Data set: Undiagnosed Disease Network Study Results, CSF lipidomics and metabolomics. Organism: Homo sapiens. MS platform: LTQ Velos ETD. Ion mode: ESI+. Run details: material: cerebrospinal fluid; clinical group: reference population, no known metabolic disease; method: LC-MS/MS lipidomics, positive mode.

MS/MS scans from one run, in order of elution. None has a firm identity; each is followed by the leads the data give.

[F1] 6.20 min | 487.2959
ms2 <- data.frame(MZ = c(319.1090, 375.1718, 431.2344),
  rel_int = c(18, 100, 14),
  annotation = c("C17H20O4P+", "C21H28O4P+", "C25H36O4P+ (loss of C4H8)"))
Identity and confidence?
Tentatively CC(C)(C)c1cc2c(c(C(C)(C)C)c1)OP(=O)(O)Oc1c(cc(C(C)(C)C)cc1C(C)(C)C)C2 (C29H43O4P, [M+H]+). Class: Organic phosphoric acids and derivatives. Estimated probability 0.54.
Structure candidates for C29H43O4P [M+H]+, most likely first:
- CC(C)(C)c1cc2c(c(C(C)(C)C)c1)OP(=O)(O)Oc1c(cc(C(C)(C)C)cc1C(C)(C)C)C2 (0.54)
- CC(C)(C)c1ccc2c(C(C)(C)C)c1Cc1c(C(C)(C)C)ccc(c1C(C)(C)C)OP(=O)(O)O2 (0.04)
- COP1(=O)Oc2c(cc(C(C)(C)C)cc2C(C)(C)C)-c2cc(C(C)(C)C)cc(C(C)(C)C)c2O1 (0.04)
- CC(C)(C)c1cc2c(c(C(C)(C)C)c1)Cc1c(cc(C(C)(C)C)cc1C(C)(C)C)OP(=O)(O)O2 (0.04)
- not listed (0.34)

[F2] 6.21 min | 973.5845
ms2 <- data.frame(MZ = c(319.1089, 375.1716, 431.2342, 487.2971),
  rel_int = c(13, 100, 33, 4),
  annotation = c("C17H20O4P+", "C21H28O4P+", "C25H36O4P+", NA))
Best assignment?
Ion formula probably C58H87O8P2+. Estimated probability 0.83.
Structure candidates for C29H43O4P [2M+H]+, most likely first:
- CC(C)(C)c1cc2c(c(C(C)(C)C)c1)OP(=O)(O)Oc1c(cc(C(C)(C)C)cc1C(C)(C)C)C2 (0.30)
- not listed (0.70)

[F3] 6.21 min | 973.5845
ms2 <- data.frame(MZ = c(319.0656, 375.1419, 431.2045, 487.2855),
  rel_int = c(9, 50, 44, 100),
  annotation = c(NA, NA, NA, "C32H39O4+"))
Identity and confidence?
Ion formula probably C58H87O8P2+. This scan alone may not settle the call. Estimated probability 0.82.
Structure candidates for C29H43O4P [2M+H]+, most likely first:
- CC(C)(C)c1cc2c(c(C(C)(C)C)c1)OP(=O)(O)Oc1c(cc(C(C)(C)C)cc1C(C)(C)C)C2 (0.30)
- not listed (0.70)

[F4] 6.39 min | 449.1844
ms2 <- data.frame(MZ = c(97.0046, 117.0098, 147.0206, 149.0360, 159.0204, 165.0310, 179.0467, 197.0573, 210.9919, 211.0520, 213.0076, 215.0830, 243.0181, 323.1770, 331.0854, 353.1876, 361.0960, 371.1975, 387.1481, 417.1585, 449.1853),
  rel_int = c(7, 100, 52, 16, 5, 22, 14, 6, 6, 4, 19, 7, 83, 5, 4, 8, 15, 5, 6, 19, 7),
  annotation = c("CH6O3P+", NA, "C5H8O3P+", "C5H10O3P+", "C6H8O3P+", "C5H10O4P+", "C6H12O4P+", NA, "C5H9O5P2+", "C10H12O3P+", "C5H11O5P2+", "C10H16O3P+", "C6H13O6P2+", "C18H28O3P+", "C14H21O5P2+", "C19H30O4P+ (loss of CH5O3P)", "C15H23O6P2+ (loss of C5H12O)", NA, "C18H29O5P2+ (loss of C2H6O2)", "C19H31O6P2+ (loss of CH4O)", "C20H35O7P2+ (precursor)"))
What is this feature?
Ion formula probably C20H35O7P2+. Estimated probability 0.58.

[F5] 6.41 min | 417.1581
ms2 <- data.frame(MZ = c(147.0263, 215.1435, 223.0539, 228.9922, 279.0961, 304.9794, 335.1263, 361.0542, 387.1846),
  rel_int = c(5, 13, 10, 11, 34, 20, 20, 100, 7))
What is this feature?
Ion formula probably C19H31O6P2+. This scan alone may not settle the call. Some main peaks are unassigned, so the spectrum may be mixed.

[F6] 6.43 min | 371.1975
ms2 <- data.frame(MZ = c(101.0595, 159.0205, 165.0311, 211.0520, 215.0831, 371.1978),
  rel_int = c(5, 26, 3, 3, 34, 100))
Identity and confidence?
Likely metal adduct ion. Estimated probability 0.51.

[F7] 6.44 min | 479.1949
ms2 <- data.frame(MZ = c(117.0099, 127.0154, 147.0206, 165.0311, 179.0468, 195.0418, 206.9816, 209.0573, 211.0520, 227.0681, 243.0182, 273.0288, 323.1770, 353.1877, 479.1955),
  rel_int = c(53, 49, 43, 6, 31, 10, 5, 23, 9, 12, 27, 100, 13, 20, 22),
  annotation = c(NA, "C2H8O4P+", "C5H8O3P+", "C5H10O4P+", "C6H12O4P+", "C6H12O5P+", "C2H9O7P2+", "C7H14O5P+", "C10H12O3P+", NA, "C6H13O6P2+", "C7H15O7P2+", "C18H28O3P+", "C19H30O4P+", "C21H37O8P2+ (precursor)"))
Which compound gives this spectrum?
Ion C21H37O8P2+, likely [M+H]+ of C21H36O8P2; structure open. Estimated probability 0.81.
Structure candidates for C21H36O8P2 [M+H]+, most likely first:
- COP(=O)(OC)OCC1(CO)COP(Oc2ccc(C(C)(C)C)cc2C(C)(C)C)OC1 (in silico) (0.13)
- not listed (0.87)

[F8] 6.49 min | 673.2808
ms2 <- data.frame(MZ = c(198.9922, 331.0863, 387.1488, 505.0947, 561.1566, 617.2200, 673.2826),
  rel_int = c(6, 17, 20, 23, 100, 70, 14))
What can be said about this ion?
Precursor loses C4H8 to 617.2200. Tentative formulas, best first: C33H46NaO13+ 0.51. Top candidate: [M+Na]+ of C33H46O13. If C33H46NaO13+: fragments: 617.2200 C29H38NaO13+, 561.1566 C25H30NaO13+, 505.0947 C21H22NaO13+, 387.1488 C14H27O12+, 331.0863 C10H19O12+. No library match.
